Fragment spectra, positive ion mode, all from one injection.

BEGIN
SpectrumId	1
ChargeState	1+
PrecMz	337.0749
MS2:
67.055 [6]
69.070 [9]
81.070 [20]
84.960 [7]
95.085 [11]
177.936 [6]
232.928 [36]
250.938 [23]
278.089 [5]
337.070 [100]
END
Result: Low-mass fragments fit 95.085 C7H11+, 81.070 C6H9+, 69.070 C5H9+, 67.055 C5H7+. It comes off at 6.9 min.

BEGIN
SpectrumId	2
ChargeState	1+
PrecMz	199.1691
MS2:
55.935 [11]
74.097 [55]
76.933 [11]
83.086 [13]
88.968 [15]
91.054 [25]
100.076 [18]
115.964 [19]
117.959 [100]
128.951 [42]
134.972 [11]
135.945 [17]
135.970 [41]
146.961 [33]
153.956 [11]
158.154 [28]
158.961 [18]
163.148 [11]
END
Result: Neutral losses: 2 H2O to 163.148. C12H23O2+; most likely C12H22O2 as [M+H]+. No structure assigned. Some main peaks are unassigned, so the spectrum may be mixed. It comes off at 7.0 min.

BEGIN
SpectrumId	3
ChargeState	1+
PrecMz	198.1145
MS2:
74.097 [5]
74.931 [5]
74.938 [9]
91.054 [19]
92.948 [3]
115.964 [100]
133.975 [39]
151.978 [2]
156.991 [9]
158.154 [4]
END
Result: Low-mass fragments fit 74.097 C4H12N+. It comes off at 7.1 min.

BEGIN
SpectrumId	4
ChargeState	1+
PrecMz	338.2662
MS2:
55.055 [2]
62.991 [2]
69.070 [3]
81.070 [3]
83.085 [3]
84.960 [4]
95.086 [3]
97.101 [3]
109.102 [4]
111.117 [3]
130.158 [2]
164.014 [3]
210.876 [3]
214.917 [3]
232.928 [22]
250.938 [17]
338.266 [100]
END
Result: The ion is C18H37NNaO3+. Another ion of the same compound would help confirm this. It comes off at 7.2 min.

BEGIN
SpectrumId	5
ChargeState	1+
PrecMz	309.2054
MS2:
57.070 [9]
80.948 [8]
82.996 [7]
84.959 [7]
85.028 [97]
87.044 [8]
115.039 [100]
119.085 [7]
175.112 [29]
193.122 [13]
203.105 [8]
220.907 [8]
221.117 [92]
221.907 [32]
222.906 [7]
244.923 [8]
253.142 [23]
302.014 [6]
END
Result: Neutral losses: C4H8 to 253.142. Fragment formulas: 221.117 C13H17O3+, 115.039 C5H7O3+, 85.028 C4H5O2+. C18H29O4+; most likely C18H28O4 as [M+H]+. No structure assigned. It comes off at 7.3 min.

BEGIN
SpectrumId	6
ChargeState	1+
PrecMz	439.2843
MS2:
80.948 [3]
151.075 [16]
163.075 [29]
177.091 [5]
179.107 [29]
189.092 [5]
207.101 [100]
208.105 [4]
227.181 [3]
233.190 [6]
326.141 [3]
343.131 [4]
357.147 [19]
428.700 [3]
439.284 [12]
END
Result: Tentative formulas, best first: C28H39O4+ (score 0.86, explains 67%). If right, neutral C28H38O4, [M+H]+. It comes off at 7.3 min.

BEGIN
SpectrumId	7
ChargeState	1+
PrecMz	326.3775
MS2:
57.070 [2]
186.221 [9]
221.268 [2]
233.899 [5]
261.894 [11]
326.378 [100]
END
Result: Assigned ions: 186.221 C12H28N+, 57.070 C4H9+. Ion formula probably C22H48N+. It comes off at 7.4 min.

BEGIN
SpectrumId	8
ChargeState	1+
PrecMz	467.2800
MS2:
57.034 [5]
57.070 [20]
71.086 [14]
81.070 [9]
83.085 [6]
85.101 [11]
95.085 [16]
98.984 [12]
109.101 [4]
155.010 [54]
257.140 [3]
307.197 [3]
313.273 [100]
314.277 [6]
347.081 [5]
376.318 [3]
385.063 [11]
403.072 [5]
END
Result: Ion formula probably C22H44O8P+. It comes off at 7.5 min.

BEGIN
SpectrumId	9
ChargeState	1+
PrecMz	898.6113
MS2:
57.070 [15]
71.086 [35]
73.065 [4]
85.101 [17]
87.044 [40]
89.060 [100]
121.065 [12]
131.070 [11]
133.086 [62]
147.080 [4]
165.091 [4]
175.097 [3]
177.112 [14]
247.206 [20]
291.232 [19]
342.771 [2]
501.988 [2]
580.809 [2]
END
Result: Main product ions: 291.232 C19H31O2+, 247.206 C17H27O+, 133.086 C6H13O3+, 89.060 C4H9O2+, 87.044 C4H7O2+, 71.086 C5H11+. Tentatively CCCCCCCCCc1ccc(OCCOCCOCCOCCOCCOCCOCCOCCOCCOCCOCCOCCOCCOCCOCCO)cc1 or a related isomer (C45H84O16, [M+NH4]+). Class: Phenol ethers. It comes off at 7.6 min.
Structure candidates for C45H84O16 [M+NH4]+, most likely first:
CCCCCCCCCc1ccc(OCCOCCOCCOCCOCCOCCOCCOCCOCCOCCOCCOCCOCCOCCOCCO)cc1, p=0.38
CCCCCCCCCc1ccccc1OCCOCCOCCOCCOCCOCCOCCOCCOCCOCCOCCOCCOCCOCCOCCO, p=0.06
CCC(C)CCC(CC)c1ccc(OCCOCCOCCOCCOCCOCCOCCOCCOCCOCCOCCOCCOCCOCCOCCO)cc1, p=0.04
CCCCCCC(C)(C)c1ccc(OCCOCCOCCOCCOCCOCCOCCOCCOCCOCCOCCOCCOCCOCCOCCO)cc1, p=0.04
CCCCCC(C)(CC)c1ccc(OCCOCCOCCOCCOCCOCCOCCOCCOCCOCCOCCOCCOCCOCCOCCO)cc1, p=0.03
not listed, p=0.45

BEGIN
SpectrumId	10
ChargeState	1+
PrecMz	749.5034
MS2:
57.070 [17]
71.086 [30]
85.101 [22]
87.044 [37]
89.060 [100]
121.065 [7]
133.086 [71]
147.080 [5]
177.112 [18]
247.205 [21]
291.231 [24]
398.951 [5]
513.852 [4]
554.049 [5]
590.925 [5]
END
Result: Fragments: 133.086 C6H13O3+, 89.060 C4H9O2+. Tentatively CCCCCCCCCc1ccc(OCCOCCOCCOCCOCCOCCOCCOCCOCCOCCOCCOCCO)cc1 (C39H72O13, [M+H]+). It comes off at 7.6 min.
Structure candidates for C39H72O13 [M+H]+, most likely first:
CCCCCCCCCc1ccc(OCCOCCOCCOCCOCCOCCOCCOCCOCCOCCOCCOCCO)cc1, p=0.64
not listed, p=0.36

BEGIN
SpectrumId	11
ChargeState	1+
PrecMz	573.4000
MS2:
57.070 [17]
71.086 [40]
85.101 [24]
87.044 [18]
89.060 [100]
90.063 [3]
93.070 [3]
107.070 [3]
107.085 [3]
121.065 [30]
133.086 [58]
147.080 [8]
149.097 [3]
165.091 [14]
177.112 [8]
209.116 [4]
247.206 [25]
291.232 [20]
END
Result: Tentatively CCCCCCCCCc1ccc(OCCOCCOCCOCCOCCOCCOCCOCCO)cc1 or a related isomer (C31H56O9, [M+H]+). Class: Phenol ethers. It comes off at 7.7 min.
Structure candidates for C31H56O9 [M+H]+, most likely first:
CCCCCCCCCc1ccc(OCCOCCOCCOCCOCCOCCOCCOCCO)cc1, p=0.36
CCCCCCC(C)(C)c1ccc(OCCOCCOCCOCCOCCOCCOCCOCCO)cc1, p=0.04
CCCCC(CCCC)c1ccc(OCCOCCOCCOCCOCCOCCOCCOCCO)cc1, p=0.03
not listed, p=0.57

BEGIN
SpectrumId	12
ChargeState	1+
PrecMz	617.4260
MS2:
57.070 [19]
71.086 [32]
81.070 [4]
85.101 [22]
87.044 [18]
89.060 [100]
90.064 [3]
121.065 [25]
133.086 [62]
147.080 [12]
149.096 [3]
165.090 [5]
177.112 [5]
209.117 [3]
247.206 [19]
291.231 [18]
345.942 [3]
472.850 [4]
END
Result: Likely Nonoxynol-9, CCCCCCCCCc1ccc(OCCOCCOCCOCCOCCOCCOCCOCCOCCO)cc1 (C33H60O10, [M+H]+). Class: Phenol ethers. It comes off at 7.7 min.
Structure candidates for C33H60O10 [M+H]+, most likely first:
Nonoxynol-9, CCCCCCCCCc1ccc(OCCOCCOCCOCCOCCOCCOCCOCCOCCO)cc1, p=0.75
CCC(C)CC(C)(CC)c1ccc(OCCOCCOCCOCCOCCOCCOCCOCCOCCO)cc1, p=0.04
not listed, p=0.21

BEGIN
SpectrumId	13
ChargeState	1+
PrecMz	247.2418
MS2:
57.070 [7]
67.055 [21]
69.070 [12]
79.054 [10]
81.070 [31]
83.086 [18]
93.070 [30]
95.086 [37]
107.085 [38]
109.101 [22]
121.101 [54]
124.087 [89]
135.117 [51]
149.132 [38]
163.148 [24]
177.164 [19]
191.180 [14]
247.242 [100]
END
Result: Neutral losses: C4H8 to 191.180. Fragments: 149.132 C11H17+, 135.117 C10H15+, 121.101 C9H13+, 107.085 C8H11+. The ion is C18H31+. It comes off at 7.7 min.

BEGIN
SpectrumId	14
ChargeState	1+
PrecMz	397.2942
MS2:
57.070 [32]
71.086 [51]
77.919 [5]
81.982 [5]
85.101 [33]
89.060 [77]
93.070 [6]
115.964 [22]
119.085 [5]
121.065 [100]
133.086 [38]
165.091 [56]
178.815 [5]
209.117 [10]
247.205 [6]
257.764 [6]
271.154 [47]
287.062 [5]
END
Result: Fragment formulas: 271.154 C14H23O5+, 165.091 C10H13O2+, 121.065 C8H9O+, 71.086 C5H11+. Tentatively nonoxynol 4, CCCCCCCCCc1ccc(OCCOCCOCCOCCO)cc1 or a related isomer (C23H40O5, [M+H]+). It comes off at 7.8 min.
Structure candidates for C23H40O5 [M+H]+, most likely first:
CCCCCCC(C)(C)c1ccc(OCCOCCOCCOCCO)cc1, p=0.08
nonoxynol 4, CCCCCCCCCc1ccc(OCCOCCOCCOCCO)cc1, p=0.07
not listed, p=0.85

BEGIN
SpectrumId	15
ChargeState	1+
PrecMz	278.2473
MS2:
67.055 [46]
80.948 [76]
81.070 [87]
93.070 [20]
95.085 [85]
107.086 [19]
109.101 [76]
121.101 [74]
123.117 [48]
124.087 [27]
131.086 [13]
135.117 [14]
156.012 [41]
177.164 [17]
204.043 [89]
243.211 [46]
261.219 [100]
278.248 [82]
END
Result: Neutral losses: H2O + NH3 to 243.211. Assigned ions: 121.101 C9H13+, 109.101 C8H13+, 95.085 C7H11+, 81.070 C6H9+. The ion is C18H32NO+. It comes off at 7.8 min.

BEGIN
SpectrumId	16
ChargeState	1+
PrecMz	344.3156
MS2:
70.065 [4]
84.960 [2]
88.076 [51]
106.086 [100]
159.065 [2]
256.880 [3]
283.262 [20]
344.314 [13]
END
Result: [M+H]+ of C20H41NO3; probably N,N-bis(2-hydroxyethyl)hexadecanamide, CCCCCCCCCCCCCCCC(=O)N(CCO)CCO or a near isomer. Class: Fatty Acyls. It comes off at 7.8 min.
Structure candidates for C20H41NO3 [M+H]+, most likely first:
N,N-bis(2-hydroxyethyl)hexadecanamide, CCCCCCCCCCCCCCCC(=O)N(CCO)CCO, p=0.77
not listed, p=0.23

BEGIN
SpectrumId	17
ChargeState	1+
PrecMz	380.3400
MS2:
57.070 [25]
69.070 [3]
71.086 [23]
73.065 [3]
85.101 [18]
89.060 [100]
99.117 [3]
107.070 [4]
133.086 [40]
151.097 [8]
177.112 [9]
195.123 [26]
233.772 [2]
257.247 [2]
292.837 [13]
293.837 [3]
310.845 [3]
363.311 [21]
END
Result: Low-mass fragments fit 133.086 C6H13O3+, 89.060 C4H9O2+, 85.101 C6H13+, 71.086 C5H11+, 57.070 C4H9+. Possible markers: 133.086 (polyethylene glycol unit), 89.060 (polyethylene glycol unit). It comes off at 7.9 min.

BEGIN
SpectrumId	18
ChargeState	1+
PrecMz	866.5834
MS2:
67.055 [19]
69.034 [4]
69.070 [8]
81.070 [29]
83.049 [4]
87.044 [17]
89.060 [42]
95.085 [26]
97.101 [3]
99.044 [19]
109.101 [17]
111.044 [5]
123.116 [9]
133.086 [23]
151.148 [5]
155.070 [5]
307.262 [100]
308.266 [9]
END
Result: Ion formula probably C44H84NO15+. It comes off at 8.4 min.

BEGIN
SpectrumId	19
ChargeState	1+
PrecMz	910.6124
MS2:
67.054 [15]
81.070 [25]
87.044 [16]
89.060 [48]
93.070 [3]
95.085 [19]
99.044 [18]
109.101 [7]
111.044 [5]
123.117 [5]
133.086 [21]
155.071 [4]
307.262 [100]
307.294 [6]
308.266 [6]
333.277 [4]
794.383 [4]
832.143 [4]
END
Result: Fragments: 307.262 C20H35O2+, 89.060 C4H9O2+, 81.070 C6H9+. Ion formula probably C46H88NO16+. It comes off at 8.4 min.

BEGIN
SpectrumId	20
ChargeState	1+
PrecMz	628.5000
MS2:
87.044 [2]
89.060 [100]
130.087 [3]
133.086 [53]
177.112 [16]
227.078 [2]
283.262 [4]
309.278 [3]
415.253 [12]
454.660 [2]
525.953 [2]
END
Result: Main product ions: 415.253 C18H39O10+, 177.112 C8H17O4+, 133.086 C6H13O3+, 89.060 C4H9O2+. Tentatively CCCCCCCCCCCCCCOCCOCCOCCOCCOCCOCCOCCOCCOCCO or a related isomer (C32H66O10, [M+NH4]+). Class: Organooxygen compounds. It comes off at 8.4 min.
Structure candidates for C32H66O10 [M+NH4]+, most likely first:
CCCCCCCCCCCCCCOCCOCCOCCOCCOCCOCCOCCOCCOCCO, p=0.66
not listed, p=0.34

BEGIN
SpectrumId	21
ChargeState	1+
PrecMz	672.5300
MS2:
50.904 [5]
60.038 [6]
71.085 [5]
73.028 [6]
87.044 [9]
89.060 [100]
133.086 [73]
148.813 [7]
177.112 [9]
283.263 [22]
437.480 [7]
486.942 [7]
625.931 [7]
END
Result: Tentatively CCCCCCCCCCCCCCOCCOCCOCCOCCOCCOCCOCCOCCOCCOCCO or a related isomer (C34H70O11, [M+NH4]+). Class: Organooxygen compounds. It comes off at 8.4 min.
Structure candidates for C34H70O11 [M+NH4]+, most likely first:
CCCCCCCCCCCCCCOCCOCCOCCOCCOCCOCCOCCOCCOCCOCCO, p=0.65
not listed, p=0.35

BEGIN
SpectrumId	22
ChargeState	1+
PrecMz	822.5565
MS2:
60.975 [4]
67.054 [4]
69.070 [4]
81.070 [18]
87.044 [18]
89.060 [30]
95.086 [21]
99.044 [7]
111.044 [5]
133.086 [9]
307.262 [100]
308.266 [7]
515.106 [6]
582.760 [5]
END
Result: C42H80NO14+; most likely C42H76O14 as [M+NH4]+. No structure assigned. It comes off at 8.4 min.

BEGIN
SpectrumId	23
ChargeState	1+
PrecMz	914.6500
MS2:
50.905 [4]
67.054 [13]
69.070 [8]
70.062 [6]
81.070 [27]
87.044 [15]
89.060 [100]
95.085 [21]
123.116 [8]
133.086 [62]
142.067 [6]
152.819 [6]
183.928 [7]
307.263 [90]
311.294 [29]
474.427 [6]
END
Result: Low-mass fragments fit 95.085 C7H11+, 89.060 C4H9O2+, 87.044 C4H7O2+, 81.070 C6H9+, 67.054 C5H7+. Possible markers: 89.060 (polyethylene glycol unit). It comes off at 8.4 min.

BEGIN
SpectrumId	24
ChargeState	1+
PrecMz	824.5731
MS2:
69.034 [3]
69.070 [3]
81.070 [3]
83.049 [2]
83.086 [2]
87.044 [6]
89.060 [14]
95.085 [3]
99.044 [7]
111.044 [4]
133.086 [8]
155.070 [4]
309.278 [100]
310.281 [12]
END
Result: Main product ions: 309.278 C20H37O2+, 133.086 C6H13O3+, 111.044 C6H7O2+, 99.044 C5H7O2+, 89.060 C4H9O2+, 87.044 C4H7O2+. Ion formula probably C42H82NO14+. It comes off at 8.7 min.

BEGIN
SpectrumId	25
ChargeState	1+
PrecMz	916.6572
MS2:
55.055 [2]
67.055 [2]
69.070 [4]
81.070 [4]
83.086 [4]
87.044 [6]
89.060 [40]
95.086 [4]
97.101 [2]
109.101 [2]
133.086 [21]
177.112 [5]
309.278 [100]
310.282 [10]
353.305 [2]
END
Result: [M+NH4]+ of C46H90O16; probably CCCCCCCCC=CCCCCCCCC(=O)OCCOCCOCCOCCOCCOCCOCCOCCOCCOCCOCCOCCOCCOCCO or a near isomer. It comes off at 8.7 min.
Structure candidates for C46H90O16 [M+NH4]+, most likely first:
CCCCCCCCC=CCCCCCCCC(=O)OCCOCCOCCOCCOCCOCCOCCOCCOCCOCCOCCOCCOCCOCCO, p=0.74
not listed, p=0.26

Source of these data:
Source given for the study: food fermentation metagenome
Acquired on: Q Exactive
Preparation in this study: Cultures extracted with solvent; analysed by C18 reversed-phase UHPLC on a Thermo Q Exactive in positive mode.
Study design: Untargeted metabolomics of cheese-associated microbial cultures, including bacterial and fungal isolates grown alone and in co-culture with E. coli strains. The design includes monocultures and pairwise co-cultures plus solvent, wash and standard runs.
Method: C18 RP-UHPLC positive, Q Exactive
Treatment: monoculture
Data set: cheese cultures - Jan 2018
Accession: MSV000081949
